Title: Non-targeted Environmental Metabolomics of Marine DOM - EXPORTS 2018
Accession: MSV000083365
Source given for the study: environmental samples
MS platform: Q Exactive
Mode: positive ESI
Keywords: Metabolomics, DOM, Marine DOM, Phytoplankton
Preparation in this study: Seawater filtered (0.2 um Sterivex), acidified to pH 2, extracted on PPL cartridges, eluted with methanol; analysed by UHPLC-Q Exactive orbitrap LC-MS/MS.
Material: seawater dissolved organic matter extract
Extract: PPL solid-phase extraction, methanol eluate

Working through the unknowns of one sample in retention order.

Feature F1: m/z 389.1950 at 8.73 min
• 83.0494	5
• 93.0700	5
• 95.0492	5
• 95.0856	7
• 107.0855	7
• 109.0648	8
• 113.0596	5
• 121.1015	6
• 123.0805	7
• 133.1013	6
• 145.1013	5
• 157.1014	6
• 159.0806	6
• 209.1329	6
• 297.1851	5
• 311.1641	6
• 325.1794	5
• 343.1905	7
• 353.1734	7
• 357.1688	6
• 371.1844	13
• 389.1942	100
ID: Best ion formula, uncertain: C22H29O6+. Estimated probability 0.57.
Peak assignments: 389.1942 = C22H29O6+ (precursor); 371.1844 = C22H27O5+; 357.1688 = C21H25O5+; 343.1905 = C21H27O4+; 325.1794 = C21H25O3+; 311.1641 = C20H23O3+; 297.1851 = C20H25O2+; 209.1329 = C16H17+; 159.0806 = C11H11O+; 157.1014 = C12H13+; 145.1013 = C11H13+; 133.1013 = C10H13+; 121.1015 = C9H13+; 113.0596 = C6H9O2+; 109.0648 = C7H9O+; 107.0855 = C8H11+; 95.0856 = C7H11+; 95.0492 = C6H7O+; 93.0700 = C7H9+; 83.0494 = C5H7O+

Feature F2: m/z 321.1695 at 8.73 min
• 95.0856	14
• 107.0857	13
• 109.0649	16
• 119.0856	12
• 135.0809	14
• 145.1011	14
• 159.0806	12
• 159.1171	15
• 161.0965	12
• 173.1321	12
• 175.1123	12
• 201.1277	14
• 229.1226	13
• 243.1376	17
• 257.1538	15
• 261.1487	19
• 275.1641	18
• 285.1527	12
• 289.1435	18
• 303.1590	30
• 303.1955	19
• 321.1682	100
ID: Ion C18H25O5+, likely [M+H]+ of C18H24O5; structure open. Estimated probability 0.87.
Peak assignments: 321.1682 = C18H25O5+ (precursor); 303.1590 = C18H23O4+; 289.1435 = C17H21O4+; 275.1641 = C17H23O3+; 261.1487 = C16H21O3+; 257.1538 = C17H21O2+; 243.1376 = C16H19O2+; 229.1226 = C15H17O2+; 201.1277 = C14H17O+; 175.1123 = C12H15O+; 173.1321 = C13H17+; 161.0965 = C11H13O+; 159.1171 = C12H15+; 159.0806 = C11H11O+; 145.1011 = C11H13+; 135.0809 = C9H11O+; 119.0856 = C9H11+; 109.0649 = C7H9O+; 107.0857 = C8H11+; 95.0856 = C7H11+

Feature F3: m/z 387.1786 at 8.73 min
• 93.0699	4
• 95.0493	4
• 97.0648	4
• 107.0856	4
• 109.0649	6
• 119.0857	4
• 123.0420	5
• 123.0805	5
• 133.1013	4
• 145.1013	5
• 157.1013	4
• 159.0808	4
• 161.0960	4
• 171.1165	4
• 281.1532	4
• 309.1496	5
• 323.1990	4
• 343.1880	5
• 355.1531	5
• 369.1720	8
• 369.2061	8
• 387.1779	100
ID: Best ion formula, uncertain: C20H28NaO6+. This scan alone may not settle the call. Estimated probability 0.78.
Peak assignments: 387.1779 = C20H28NaO6+ (precursor); 343.1880 = C19H28NaO4+; 309.1496 = C20H21O3+; 281.1532 = C19H21O2+; 171.1165 = C13H15+; 161.0960 = C11H13O+; 159.0808 = C11H11O+; 157.1013 = C12H13+; 145.1013 = C11H13+; 133.1013 = C10H13+; 123.0420 = C5H8NaO2+; 119.0857 = C9H11+; 109.0649 = C7H9O+; 107.0856 = C8H11+; 97.0648 = C6H9O+; 95.0493 = C6H7O+; 93.0699 = C7H9+

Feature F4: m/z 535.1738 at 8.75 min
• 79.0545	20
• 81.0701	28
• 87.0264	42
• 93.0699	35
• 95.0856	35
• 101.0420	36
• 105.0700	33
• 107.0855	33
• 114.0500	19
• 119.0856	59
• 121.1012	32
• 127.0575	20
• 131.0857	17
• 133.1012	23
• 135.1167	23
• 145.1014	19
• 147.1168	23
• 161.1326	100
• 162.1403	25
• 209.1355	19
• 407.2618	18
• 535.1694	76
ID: Tentative formulas, best first: C31H33Cl2N2S+ (score 0.11, explains 100%). Low-mass fragments fit 161.1326 C12H17+, 147.1168 C11H15+, 145.1014 C11H13+, 135.1167 C10H15+, 133.1012 C10H13+, 131.0857 C10H11+, 121.1012 C9H13+, 119.0856 C9H11+, 107.0855 C8H11+, 105.0700 C8H9+, 95.0856 C7H11+, 93.0699 C7H9+, 81.0701 C6H9+, 79.0545 C6H7+.

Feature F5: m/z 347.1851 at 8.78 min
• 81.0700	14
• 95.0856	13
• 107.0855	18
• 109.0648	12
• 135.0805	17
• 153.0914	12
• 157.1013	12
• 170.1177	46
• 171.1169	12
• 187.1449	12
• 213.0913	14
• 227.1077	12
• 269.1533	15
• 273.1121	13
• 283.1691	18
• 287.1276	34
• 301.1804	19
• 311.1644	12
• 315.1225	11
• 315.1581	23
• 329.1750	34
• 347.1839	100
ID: Ion formula C20H27O5+; adduct and structure open. Estimated probability 0.99.
Peak assignments: 347.1839 = C20H27O5+ (precursor); 329.1750 = C20H25O4+; 311.1644 = C20H23O3+; 301.1804 = C19H25O3+; 287.1276 = C17H19O4+; 283.1691 = C19H23O2+; 273.1121 = C16H17O4+; 269.1533 = C18H21O2+; 227.1077 = C15H15O2+; 213.0913 = C14H13O2+; 171.1169 = C13H15+; 157.1013 = C12H13+; 153.0914 = C9H13O2+; 135.0805 = C9H11O+; 109.0648 = C7H9O+; 107.0855 = C8H11+; 95.0856 = C7H11+; 81.0700 = C6H9+

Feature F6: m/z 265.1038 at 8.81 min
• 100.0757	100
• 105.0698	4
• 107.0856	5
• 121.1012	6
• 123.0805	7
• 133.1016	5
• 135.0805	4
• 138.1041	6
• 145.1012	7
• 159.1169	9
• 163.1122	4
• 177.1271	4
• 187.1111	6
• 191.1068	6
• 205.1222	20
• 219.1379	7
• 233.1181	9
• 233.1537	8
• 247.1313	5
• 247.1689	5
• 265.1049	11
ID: Best ion formula, uncertain: C12H18NaO5+. May be an in-source fragment. Much of the strong signal is not assigned to this ion.

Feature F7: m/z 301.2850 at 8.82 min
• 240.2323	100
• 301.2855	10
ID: Ion C17H37N2O2+, likely [M+H]+ of C17H36N2O2; structure open. Estimated probability 0.82.
Ranked candidates for C17H36N2O2 [M+H]+: lauramidopropyl dimethylamine oxide, CCCCCCCCCCCC(=O)NCCC[N+](C)(C)[O-] 0.49; not listed 0.51
Peak assignments: 301.2855 = C17H37N2O2+ (precursor); 240.2323 = C15H30NO+

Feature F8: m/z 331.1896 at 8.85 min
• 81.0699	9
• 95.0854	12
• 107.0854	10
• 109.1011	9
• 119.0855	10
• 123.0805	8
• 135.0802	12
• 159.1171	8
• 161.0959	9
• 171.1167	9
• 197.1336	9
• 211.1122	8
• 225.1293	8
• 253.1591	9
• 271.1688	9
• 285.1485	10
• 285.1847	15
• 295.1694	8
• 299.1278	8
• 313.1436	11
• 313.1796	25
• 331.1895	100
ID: Best ion formula, uncertain: C20H27O4+. Estimated probability 0.81.
Peak assignments: 331.1895 = C20H27O4+ (precursor); 313.1796 = C20H25O3+; 295.1694 = C20H23O2+; 285.1847 = C19H25O2+; 285.1485 = C18H21O3+; 271.1688 = C18H23O2+; 253.1591 = C18H21O+; 211.1122 = C15H15O+; 171.1167 = C13H15+; 161.0959 = C11H13O+; 159.1171 = C12H15+; 135.0802 = C9H11O+; 119.0855 = C9H11+; 109.1011 = C8H13+; 107.0854 = C8H11+; 95.0854 = C7H11+; 81.0699 = C6H9+

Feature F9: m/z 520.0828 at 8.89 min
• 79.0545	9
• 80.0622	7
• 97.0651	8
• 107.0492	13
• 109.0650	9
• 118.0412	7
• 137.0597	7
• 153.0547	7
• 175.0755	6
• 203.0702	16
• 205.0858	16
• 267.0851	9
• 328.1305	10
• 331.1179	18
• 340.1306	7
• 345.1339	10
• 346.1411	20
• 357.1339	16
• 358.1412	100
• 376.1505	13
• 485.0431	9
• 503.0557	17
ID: Precursor loses NH3 to 503.0557. Low-mass fragments fit 153.0547 C8H9O3+, 137.0597 C8H9O2+, 109.0650 C7H9O+, 107.0492 C7H7O+, 97.0651 C6H9O+, 79.0545 C6H7+.

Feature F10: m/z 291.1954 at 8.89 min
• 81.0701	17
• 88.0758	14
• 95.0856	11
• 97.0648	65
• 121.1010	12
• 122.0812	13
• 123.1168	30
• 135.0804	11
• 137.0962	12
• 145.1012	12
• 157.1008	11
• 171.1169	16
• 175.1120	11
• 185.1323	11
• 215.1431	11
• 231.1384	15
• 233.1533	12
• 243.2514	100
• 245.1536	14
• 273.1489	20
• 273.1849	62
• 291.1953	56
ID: Ion formula C18H27O3+; adduct and structure open. Estimated probability 1.00.
Peak assignments: 291.1953 = C18H27O3+ (precursor); 273.1849 = C18H25O2+; 245.1536 = C16H21O2+; 233.1533 = C15H21O2+; 231.1384 = C15H19O2+; 215.1431 = C15H19O+; 185.1323 = C14H17+; 175.1120 = C12H15O+; 171.1169 = C13H15+; 157.1008 = C12H13+; 145.1012 = C11H13+; 137.0962 = C9H13O+; 135.0804 = C9H11O+; 123.1168 = C9H15+; 121.1010 = C9H13+; 97.0648 = C6H9O+; 95.0856 = C7H11+; 81.0701 = C6H9+

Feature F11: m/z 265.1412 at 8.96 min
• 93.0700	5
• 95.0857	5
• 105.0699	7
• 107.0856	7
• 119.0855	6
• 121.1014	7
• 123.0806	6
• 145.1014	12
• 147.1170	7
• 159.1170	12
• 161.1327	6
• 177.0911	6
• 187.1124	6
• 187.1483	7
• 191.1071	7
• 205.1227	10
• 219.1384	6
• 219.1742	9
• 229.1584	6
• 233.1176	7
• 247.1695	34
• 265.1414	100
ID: Best ion formula, uncertain: C13H22NaO4+. Estimated probability 0.68.
Peak assignments: 265.1414 = C13H22NaO4+ (precursor); 205.1227 = C13H17O2+; 191.1071 = C12H15O2+; 187.1124 = C13H15O+; 177.0911 = C11H13O2+; 161.1327 = C12H17+; 159.1170 = C12H15+; 147.1170 = C11H15+; 145.1014 = C11H13+; 121.1014 = C9H13+; 119.0855 = C9H11+; 107.0856 = C8H11+; 105.0699 = C8H9+; 95.0857 = C7H11+; 93.0700 = C7H9+

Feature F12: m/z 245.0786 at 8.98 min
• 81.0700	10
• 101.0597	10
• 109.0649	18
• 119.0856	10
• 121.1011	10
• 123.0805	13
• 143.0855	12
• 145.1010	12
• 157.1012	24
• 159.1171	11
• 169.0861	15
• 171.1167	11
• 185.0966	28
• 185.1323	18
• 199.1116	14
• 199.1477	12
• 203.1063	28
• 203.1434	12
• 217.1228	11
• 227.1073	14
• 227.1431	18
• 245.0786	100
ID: Best ion formula, uncertain: C12H14NaO4+. Estimated probability 0.85.
Peak assignments: 245.0786 = C12H14NaO4+ (precursor); 169.0861 = C9H13O3+; 143.0855 = C11H11+; 121.1011 = C9H13+; 119.0856 = C9H11+; 109.0649 = C7H9O+; 101.0597 = C5H9O2+; 81.0700 = C6H9+

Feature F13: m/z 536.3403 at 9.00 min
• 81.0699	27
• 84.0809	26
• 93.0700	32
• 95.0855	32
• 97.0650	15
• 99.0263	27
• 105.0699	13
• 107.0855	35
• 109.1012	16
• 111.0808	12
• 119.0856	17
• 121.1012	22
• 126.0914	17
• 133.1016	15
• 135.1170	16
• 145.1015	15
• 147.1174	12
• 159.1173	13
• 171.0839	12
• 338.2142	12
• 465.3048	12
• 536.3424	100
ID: Tentative formulas, best first: C30H50NO5S+ (score 0.85, explains 100%). Under C30H50NO5S+: peaks explained: 465.3048 C27H45O4S+, 338.2142 C19H32NO2S+, 171.0839 C9H15OS+, 159.1173 C12H15+, 147.1174 C11H15+, 145.1015 C11H13+, 135.1170 C10H15+, 133.1016 C10H13+, 126.0914 C7H12NO+, 121.1012 C9H13+, 119.0856 C9H11+, 111.0808 C7H11O+, 109.1012 C8H13+, 107.0855 C8H11+, 105.0699 C8H9+, 99.0263 C5H7S+, 97.0650 C6H9O+, 95.0855 C7H11+, 93.0700 C7H9+, 84.0809 C5H10N+, 81.0699 C6H9+.

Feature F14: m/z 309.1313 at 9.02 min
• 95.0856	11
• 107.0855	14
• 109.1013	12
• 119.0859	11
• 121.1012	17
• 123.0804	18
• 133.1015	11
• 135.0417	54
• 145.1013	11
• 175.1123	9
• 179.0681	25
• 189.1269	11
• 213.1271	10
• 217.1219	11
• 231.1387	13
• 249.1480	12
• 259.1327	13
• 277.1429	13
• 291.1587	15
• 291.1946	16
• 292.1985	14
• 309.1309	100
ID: Best ion formula, uncertain: C14H22NaO6+. Estimated probability 0.54.
Peak assignments: 309.1309 = C14H22NaO6+ (precursor); 217.1219 = C14H17O2+; 189.1269 = C13H17O+; 179.0681 = C8H12NaO3+; 175.1123 = C12H15O+; 145.1013 = C11H13+; 135.0417 = C6H8NaO2+; 133.1015 = C10H13+; 121.1012 = C9H13+; 119.0859 = C9H11+; 109.1013 = C8H13+; 107.0855 = C8H11+; 95.0856 = C7H11+

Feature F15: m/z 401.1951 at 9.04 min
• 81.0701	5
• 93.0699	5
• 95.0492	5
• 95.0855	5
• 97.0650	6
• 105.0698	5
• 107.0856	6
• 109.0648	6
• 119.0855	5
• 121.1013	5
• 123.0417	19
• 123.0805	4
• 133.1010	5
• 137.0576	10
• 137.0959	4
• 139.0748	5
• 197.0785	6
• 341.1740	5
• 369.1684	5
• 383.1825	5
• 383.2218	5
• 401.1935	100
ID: Ion C21H30NaO6+, likely [M+Na]+ of C21H30O6; structure open. Estimated probability 0.79.
Peak assignments: 401.1935 = C21H30NaO6+ (precursor); 383.1825 = C21H28NaO5+; 369.1684 = C20H26NaO5+; 341.1740 = C21H25O4+; 197.0785 = C8H14NaO4+; 139.0748 = C8H11O2+; 137.0959 = C9H13O+; 137.0576 = C6H10NaO2+; 133.1010 = C10H13+; 123.0417 = C5H8NaO2+; 121.1013 = C9H13+; 119.0855 = C9H11+; 109.0648 = C7H9O+; 107.0856 = C8H11+; 105.0698 = C8H9+; 97.0650 = C6H9O+; 95.0855 = C7H11+; 95.0492 = C6H7O+; 93.0699 = C7H9+; 81.0701 = C6H9+

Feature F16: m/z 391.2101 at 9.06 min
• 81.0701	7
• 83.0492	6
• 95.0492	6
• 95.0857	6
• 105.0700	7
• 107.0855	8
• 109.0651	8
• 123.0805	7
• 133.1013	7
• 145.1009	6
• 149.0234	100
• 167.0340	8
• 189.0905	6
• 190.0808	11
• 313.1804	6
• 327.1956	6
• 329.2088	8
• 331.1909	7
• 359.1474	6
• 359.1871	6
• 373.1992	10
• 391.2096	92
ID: Ion C22H31O6+, likely [M+H]+ of C22H30O6; structure open. Estimated probability 0.85.
Peak assignments: 391.2096 = C22H31O6+ (precursor); 331.1909 = C20H27O4+; 327.1956 = C21H27O3+; 313.1804 = C20H25O3+; 189.0905 = C12H13O2+; 167.0340 = C8H7O4+; 149.0234 = C8H5O3+; 145.1009 = C11H13+; 133.1013 = C10H13+; 109.0651 = C7H9O+; 107.0855 = C8H11+; 105.0700 = C8H9+; 95.0857 = C7H11+; 95.0492 = C6H7O+; 83.0492 = C5H7O+; 81.0701 = C6H9+

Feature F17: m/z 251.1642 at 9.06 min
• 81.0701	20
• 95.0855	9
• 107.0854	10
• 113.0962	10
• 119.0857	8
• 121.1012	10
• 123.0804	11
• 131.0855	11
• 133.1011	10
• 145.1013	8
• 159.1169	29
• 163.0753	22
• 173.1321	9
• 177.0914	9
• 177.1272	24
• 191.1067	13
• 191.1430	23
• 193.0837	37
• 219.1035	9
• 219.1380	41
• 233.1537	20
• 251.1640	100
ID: Ion C15H23O3+, likely [M+H]+ of C15H22O3; structure open. Estimated probability 0.87.
Peak assignments: 251.1640 = C15H23O3+ (precursor); 233.1537 = C15H21O2+; 219.1380 = C14H19O2+; 191.1430 = C13H19O+; 191.1067 = C12H15O2+; 177.1272 = C12H17O+; 177.0914 = C11H13O2+; 173.1321 = C13H17+; 163.0753 = C10H11O2+; 159.1169 = C12H15+; 145.1013 = C11H13+; 133.1011 = C10H13+; 131.0855 = C10H11+; 121.1012 = C9H13+; 119.0857 = C9H11+; 113.0962 = C7H13O+; 107.0854 = C8H11+; 95.0855 = C7H11+; 81.0701 = C6H9+

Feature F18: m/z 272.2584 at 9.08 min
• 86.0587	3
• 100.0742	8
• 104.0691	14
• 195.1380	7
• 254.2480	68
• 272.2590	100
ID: Best ion formula, uncertain: C16H34NO2+. This scan alone may not settle the call. Estimated probability 0.80.
Peak assignments: 272.2590 = C16H34NO2+ (precursor); 254.2480 = C16H32NO+

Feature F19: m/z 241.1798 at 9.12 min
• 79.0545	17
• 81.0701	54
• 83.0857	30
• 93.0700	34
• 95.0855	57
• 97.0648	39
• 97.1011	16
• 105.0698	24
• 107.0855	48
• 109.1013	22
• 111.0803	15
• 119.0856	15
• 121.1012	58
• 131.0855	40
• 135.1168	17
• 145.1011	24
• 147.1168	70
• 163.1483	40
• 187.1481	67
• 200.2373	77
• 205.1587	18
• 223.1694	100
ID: A weak lead: FA 14:2;O, C14H24O3, [M+H]+. Estimated probability 0.51.
Peak assignments: 223.1694 = C14H23O2+; 205.1587 = C14H21O+; 187.1481 = C14H19+; 163.1483 = C12H19+; 147.1168 = C11H15+; 145.1011 = C11H13+; 135.1168 = C10H15+; 131.0855 = C10H11+; 121.1012 = C9H13+; 119.0856 = C9H11+; 111.0803 = C7H11O+; 109.1013 = C8H13+; 107.0855 = C8H11+; 105.0698 = C8H9+; 97.1011 = C7H13+; 97.0648 = C6H9O+; 95.0855 = C7H11+; 93.0700 = C7H9+; 83.0857 = C6H11+; 81.0701 = C6H9+; 79.0545 = C6H7+

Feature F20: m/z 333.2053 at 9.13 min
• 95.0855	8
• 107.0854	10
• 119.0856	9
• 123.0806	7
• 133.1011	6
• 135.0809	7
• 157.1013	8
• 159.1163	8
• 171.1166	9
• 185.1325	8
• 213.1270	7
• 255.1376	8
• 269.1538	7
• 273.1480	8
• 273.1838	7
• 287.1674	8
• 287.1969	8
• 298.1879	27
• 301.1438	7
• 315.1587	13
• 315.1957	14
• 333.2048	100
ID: Best ion formula, uncertain: C20H29O4+. This scan alone may not settle the call. Estimated probability 0.70.
Peak assignments: 333.2048 = C20H29O4+ (precursor); 315.1957 = C20H27O3+; 273.1480 = C17H21O3+; 269.1538 = C18H21O2+; 255.1376 = C17H19O2+; 213.1270 = C15H17O+; 185.1325 = C14H17+; 171.1166 = C13H15+; 159.1163 = C12H15+; 157.1013 = C12H13+; 135.0809 = C9H11O+; 133.1011 = C10H13+; 119.0856 = C9H11+; 107.0854 = C8H11+; 95.0855 = C7H11+

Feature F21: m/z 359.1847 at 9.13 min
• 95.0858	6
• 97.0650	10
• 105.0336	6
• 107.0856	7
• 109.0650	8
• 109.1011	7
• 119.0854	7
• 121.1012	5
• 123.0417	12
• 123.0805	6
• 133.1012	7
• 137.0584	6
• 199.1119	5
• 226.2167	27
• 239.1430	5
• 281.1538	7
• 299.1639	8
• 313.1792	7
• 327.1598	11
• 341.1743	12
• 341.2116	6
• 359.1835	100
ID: Best ion formula, uncertain: C21H27O5+. Another ion of the same compound would help confirm this. Estimated probability 0.78.
Peak assignments: 359.1835 = C21H27O5+ (precursor); 341.1743 = C21H25O4+; 327.1598 = C20H23O4+; 313.1792 = C20H25O3+; 299.1639 = C19H23O3+; 281.1538 = C19H21O2+; 239.1430 = C17H19O+; 199.1119 = C14H15O+; 133.1012 = C10H13+; 121.1012 = C9H13+; 119.0854 = C9H11+; 109.1011 = C8H13+; 109.0650 = C7H9O+; 107.0856 = C8H11+; 105.0336 = C7H5O+; 97.0650 = C6H9O+; 95.0858 = C7H11+

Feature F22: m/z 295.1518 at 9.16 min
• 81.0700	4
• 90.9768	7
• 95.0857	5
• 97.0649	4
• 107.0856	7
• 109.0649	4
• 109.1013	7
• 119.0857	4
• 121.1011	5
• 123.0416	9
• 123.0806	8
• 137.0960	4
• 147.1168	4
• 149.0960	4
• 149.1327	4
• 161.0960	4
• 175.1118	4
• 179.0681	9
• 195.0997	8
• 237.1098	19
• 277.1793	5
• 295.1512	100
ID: Ion C14H24NaO5+, likely [M+Na]+ of C14H24O5; structure open. This scan alone may not settle the call. Estimated probability 0.70.
Peak assignments: 295.1512 = C14H24NaO5+ (precursor); 237.1098 = C11H18NaO4+; 195.0997 = C9H16NaO3+; 179.0681 = C8H12NaO3+; 175.1118 = C12H15O+; 161.0960 = C11H13O+; 149.1327 = C11H17+; 149.0960 = C10H13O+; 147.1168 = C11H15+; 137.0960 = C9H13O+; 123.0416 = C5H8NaO2+; 121.1011 = C9H13+; 119.0857 = C9H11+; 109.1013 = C8H13+; 109.0649 = C7H9O+; 107.0856 = C8H11+; 97.0649 = C6H9O+; 95.0857 = C7H11+; 81.0700 = C6H9+
